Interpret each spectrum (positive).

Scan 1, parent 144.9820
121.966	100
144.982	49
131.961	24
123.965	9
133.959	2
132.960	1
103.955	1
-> Reads as inorganic or metal-containing ion. Estimated probability 0.80. Retention time: 383 s.

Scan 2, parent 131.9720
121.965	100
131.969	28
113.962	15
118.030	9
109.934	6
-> Reads as inorganic or metal-containing ion. This scan alone may not settle the call. Estimated probability 0.77. Retention time: 378 s.

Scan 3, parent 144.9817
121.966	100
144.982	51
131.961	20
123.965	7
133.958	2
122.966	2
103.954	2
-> Reads as inorganic or metal-containing ion. Estimated probability 0.80. Retention time: 380 s.

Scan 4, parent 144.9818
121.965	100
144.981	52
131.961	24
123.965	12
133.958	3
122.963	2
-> Reads as inorganic or metal-containing ion. Estimated probability 0.80. Retention time: 374 s.

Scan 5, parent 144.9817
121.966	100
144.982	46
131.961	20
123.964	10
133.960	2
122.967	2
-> Reads as inorganic or metal-containing ion. Estimated probability 0.80. Retention time: 379 s.

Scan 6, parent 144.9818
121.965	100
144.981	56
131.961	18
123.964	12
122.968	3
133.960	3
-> Reads as inorganic or metal-containing ion. Estimated probability 0.80. Retention time: 382 s.

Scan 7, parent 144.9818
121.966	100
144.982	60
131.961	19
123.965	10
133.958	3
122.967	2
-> Reads as inorganic or metal-containing ion. Estimated probability 0.80. Retention time: 377 s.

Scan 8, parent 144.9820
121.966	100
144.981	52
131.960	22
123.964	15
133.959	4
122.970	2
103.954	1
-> Reads as inorganic or metal-containing ion. Estimated probability 0.80. Retention time: 384 s.

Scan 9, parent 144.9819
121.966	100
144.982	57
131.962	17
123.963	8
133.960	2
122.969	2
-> Reads as inorganic or metal-containing ion. Estimated probability 0.80. Retention time: 378 s.

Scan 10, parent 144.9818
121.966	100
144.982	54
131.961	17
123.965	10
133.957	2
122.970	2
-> Reads as inorganic or metal-containing ion. Estimated probability 0.80. Retention time: 373 s.

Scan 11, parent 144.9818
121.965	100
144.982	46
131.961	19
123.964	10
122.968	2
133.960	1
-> Reads as inorganic or metal-containing ion. Estimated probability 0.80. Retention time: 375 s.

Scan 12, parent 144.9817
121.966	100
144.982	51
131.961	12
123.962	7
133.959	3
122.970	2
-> Reads as inorganic or metal-containing ion. Estimated probability 0.80. Retention time: 376 s.

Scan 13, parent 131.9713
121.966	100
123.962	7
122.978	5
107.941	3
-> Reads as inorganic or metal-containing ion. This scan alone may not settle the call. Estimated probability 0.59. Retention time: 379 s.

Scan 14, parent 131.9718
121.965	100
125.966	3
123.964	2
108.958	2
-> Reads as inorganic or metal-containing ion. This scan alone may not settle the call. Estimated probability 0.71. Retention time: 380 s.

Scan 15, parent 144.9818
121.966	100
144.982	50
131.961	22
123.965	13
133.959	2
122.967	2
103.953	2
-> Reads as inorganic or metal-containing ion. Estimated probability 0.80. Retention time: 380 s.

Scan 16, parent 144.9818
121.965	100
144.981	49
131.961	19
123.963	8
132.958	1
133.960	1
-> Reads as inorganic or metal-containing ion. Estimated probability 0.80. Retention time: 381 s.

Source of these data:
Source: Citrus sinensis
MS platform: maXis 4G
Extract: ethanol
Strain: Valencia orange
Material: leaf
Study: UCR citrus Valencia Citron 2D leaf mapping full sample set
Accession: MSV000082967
